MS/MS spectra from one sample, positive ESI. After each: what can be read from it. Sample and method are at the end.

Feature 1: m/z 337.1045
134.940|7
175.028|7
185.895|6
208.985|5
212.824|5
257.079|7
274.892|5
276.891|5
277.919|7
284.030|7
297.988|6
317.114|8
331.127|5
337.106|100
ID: The ion is C18H18NaO5+. This ion alone may not settle the call. RT = 4.2 min

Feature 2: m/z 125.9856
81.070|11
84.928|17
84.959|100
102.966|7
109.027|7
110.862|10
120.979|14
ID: Reads as calcium adduct ion (CaC3H4NO2+). Confidence 0.65. RT = 0.6 min

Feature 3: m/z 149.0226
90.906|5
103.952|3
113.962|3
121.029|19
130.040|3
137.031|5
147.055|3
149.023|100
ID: Best ion formula, uncertain: C8H5O3+. RT = 5.0 min

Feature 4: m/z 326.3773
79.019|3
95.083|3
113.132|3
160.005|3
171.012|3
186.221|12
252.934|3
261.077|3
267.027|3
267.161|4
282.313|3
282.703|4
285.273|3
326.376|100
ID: [M]+ of C22H48N; a weak lead is Didecyl-dimethylammonium, CCCCCCCCCC[N+](C)(C)CCCCCCCCCC or something close to it. RT = 5.3 min

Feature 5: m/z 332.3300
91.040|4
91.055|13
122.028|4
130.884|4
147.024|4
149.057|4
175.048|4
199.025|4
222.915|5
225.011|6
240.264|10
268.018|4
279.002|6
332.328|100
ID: [M]+ of C23H42N; a weak lead is Benzyl-dimethyl-tetradecylammonium, CCCCCCCCCCCCCC[N+](C)(C)Cc1ccccc1 or something close to it. RT = 4.9 min

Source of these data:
Acquired on: maXis
Study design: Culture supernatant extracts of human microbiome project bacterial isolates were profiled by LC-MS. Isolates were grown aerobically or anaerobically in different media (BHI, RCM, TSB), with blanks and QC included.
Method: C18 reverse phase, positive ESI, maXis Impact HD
Run type: blank
Data set: HMP cultures full set
